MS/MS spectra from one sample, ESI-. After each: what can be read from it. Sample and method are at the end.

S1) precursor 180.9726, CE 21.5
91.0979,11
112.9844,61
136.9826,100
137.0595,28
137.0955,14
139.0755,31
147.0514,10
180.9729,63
Likely inorganic or metal-containing ion. Confidence 0.80. The spectrum may be mixed. Retention time: 981 s.

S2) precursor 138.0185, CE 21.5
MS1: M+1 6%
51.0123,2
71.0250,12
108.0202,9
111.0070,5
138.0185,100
Likely inorganic or metal-containing ion. This scan alone may not settle the call. Confidence 0.78. Retention time: 981 s.

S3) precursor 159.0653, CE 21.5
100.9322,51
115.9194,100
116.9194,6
Likely inorganic or metal-containing ion. Confidence 0.80. The spectrum may be mixed. Retention time: 981 s.

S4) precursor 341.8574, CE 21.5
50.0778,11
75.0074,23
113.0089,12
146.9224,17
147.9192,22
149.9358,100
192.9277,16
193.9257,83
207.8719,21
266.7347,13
Likely inorganic or metal-containing ion. Confidence 0.80. Retention time: 982 s.

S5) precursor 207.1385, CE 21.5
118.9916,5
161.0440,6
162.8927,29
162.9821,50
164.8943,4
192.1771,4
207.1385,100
Likely inorganic or metal-containing ion. Confidence 0.80. The spectrum may be mixed. Retention time: 982 s.

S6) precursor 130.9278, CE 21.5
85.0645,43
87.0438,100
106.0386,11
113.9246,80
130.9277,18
Likely inorganic or metal-containing ion. This scan alone may not settle the call. Confidence 0.78. The spectrum may be mixed. Retention time: 982 s.

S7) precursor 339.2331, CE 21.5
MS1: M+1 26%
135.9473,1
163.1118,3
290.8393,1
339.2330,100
Best ion formula, uncertain: C23H31O2-. Retention time: 983 s.

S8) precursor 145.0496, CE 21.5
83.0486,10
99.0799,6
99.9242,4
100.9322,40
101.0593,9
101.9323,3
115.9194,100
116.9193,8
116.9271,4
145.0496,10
Likely inorganic or metal-containing ion. Confidence 0.80. The spectrum may be mixed. Retention time: 983 s.

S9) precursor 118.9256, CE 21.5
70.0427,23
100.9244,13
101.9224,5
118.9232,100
Likely inorganic or metal-containing ion. Confidence 0.80. The spectrum may be mixed. Retention time: 983 s.

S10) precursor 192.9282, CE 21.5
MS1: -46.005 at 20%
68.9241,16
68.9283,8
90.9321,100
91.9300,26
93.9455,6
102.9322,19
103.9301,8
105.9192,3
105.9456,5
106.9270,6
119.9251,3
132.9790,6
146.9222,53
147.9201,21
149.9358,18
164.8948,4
Likely inorganic or metal-containing ion. Confidence 0.80. Retention time: 984 s.

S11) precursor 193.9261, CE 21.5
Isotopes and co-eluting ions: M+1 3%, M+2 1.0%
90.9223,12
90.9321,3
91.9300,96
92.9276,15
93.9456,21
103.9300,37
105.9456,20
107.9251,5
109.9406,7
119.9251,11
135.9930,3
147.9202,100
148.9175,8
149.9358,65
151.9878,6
Likely inorganic or metal-containing ion. Confidence 0.80. Retention time: 984 s.

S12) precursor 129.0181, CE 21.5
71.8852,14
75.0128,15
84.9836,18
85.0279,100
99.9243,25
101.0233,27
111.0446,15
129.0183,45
Likely inorganic or metal-containing ion. This scan alone may not settle the call. Confidence 0.78. The spectrum may be mixed. Retention time: 984 s.

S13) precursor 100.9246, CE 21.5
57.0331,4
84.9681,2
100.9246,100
Likely inorganic or metal-containing ion. This scan alone may not settle the call. Confidence 0.78. The spectrum may be mixed. Retention time: 984 s.

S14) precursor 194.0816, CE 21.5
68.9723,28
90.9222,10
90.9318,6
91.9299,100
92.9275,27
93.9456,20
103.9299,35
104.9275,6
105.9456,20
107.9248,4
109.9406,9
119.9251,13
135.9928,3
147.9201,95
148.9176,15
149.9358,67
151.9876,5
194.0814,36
Likely inorganic or metal-containing ion. Confidence 0.80. The spectrum may be mixed. Retention time: 984 s.

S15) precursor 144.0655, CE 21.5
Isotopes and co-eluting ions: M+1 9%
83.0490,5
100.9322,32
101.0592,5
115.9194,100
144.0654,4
Likely inorganic or metal-containing ion. Confidence 0.80. Retention time: 984 s.

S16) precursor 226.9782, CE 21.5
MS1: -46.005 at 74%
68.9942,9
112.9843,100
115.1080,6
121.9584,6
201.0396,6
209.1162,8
Likely inorganic or metal-containing ion. This scan alone may not settle the call. Confidence 0.78. Retention time: 984 s.

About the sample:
Species: Solanum lycopersicum
Acquired on: Thermo Q Exactive Plus Orbitrap
Material: roots
Treatment: hypoxia (48 h waterlogging)
Extract: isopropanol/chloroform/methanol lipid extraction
Strain: Moneymaker
Method: C30 reversed phase, negative mode
Sample: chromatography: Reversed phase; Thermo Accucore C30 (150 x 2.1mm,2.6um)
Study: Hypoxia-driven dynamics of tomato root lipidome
